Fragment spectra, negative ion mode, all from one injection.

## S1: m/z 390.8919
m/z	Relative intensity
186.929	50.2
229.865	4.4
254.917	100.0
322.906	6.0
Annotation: Likely inorganic or metal-containing ion. Retention 1239 s. Energy setting: 25.

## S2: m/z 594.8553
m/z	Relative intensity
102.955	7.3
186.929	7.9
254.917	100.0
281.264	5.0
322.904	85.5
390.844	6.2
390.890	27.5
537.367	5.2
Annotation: Likely inorganic or metal-containing ion. Retention 1239 s. Energy setting: 25.

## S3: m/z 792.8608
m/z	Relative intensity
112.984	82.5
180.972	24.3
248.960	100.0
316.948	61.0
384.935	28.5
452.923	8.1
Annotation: Reads as salt cluster ion (C12H8O20F6Na9-). Retention 1235 s. Energy setting: 25.

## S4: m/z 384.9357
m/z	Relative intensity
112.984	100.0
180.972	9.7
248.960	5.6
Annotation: Reads as salt cluster ion (C6O6F9Na2-). Retention 1234 s. Energy setting: 25.

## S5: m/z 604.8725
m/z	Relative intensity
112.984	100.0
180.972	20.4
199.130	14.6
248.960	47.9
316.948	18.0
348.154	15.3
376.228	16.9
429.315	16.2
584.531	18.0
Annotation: Likely inorganic or metal-containing ion. Retention 1239 s. Energy setting: 25.

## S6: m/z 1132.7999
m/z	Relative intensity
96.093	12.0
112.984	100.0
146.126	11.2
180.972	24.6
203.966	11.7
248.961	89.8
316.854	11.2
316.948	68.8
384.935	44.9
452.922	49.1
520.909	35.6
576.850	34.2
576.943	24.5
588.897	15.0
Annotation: Reads as salt cluster ion (C17H15O32F3Na15-). Retention 1235 s. Energy setting: 25.

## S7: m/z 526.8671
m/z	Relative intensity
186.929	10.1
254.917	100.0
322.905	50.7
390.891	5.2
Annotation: Likely inorganic or metal-containing ion. Retention 1239 s. Energy setting: 25.

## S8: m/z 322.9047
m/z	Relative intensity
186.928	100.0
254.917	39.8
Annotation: Likely inorganic or metal-containing ion. Retention 1240 s. Energy setting: 25.

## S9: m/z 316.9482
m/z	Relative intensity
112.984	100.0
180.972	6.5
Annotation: Likely inorganic or metal-containing ion. Retention 1241 s. Energy setting: 25.

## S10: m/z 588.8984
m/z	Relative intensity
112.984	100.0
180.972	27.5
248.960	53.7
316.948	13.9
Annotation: Likely inorganic or metal-containing ion. Retention 1238 s. Energy setting: 25.

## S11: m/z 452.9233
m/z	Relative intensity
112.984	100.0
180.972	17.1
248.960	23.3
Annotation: Likely inorganic or metal-containing ion. Retention 1233 s. Energy setting: 25.

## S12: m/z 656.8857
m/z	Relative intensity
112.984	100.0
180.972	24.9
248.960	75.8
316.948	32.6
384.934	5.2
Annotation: Likely inorganic or metal-containing ion. Retention 1235 s. Energy setting: 25.

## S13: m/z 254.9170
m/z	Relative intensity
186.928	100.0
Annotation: Likely inorganic or metal-containing ion. This scan alone may not settle the call. Retention 1239 s. Energy setting: 25.

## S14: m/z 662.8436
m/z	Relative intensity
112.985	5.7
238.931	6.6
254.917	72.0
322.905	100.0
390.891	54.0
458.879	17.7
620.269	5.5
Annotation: Likely inorganic or metal-containing ion. Retention 1237 s. Energy setting: 25.

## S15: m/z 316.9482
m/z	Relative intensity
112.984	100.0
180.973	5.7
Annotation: Reads as salt cluster ion (C5HO6F6Na2-). Retention 1233 s. Energy setting: 25.

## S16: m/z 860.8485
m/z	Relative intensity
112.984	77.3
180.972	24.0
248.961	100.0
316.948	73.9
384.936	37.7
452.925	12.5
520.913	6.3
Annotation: Reads as salt cluster ion (C13H9O22F6Na10-). Retention 1235 s. Energy setting: 25.

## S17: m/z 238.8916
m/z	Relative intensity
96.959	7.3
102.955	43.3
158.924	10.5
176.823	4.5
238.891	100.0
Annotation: Likely inorganic or metal-containing ion. This scan alone may not settle the call. Retention 1242 s. Energy setting: 25.

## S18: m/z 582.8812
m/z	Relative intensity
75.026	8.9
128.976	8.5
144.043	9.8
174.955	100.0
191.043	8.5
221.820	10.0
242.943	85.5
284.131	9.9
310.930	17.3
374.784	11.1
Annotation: Likely inorganic or metal-containing ion. This scan alone may not settle the call. Retention 1233 s. Energy setting: 25.

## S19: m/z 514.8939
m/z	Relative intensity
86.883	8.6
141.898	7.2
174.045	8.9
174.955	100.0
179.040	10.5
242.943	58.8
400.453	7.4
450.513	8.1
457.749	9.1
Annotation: Likely inorganic or metal-containing ion. Retention 1240 s. Energy setting: 25.

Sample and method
Sample origin: Homo sapiens
Mass spectrometer: Thermo Q Exactive Orbitrap
Sample metadata: a blank or control run
Sample metadata: strain: RCC4; medium: DMEM with 10% fetal bovine serum; genotype: control shRNA (shNC); method: negative ion mode; extract: methanol-chloroform lipid extraction; material: renal cancer cells
Data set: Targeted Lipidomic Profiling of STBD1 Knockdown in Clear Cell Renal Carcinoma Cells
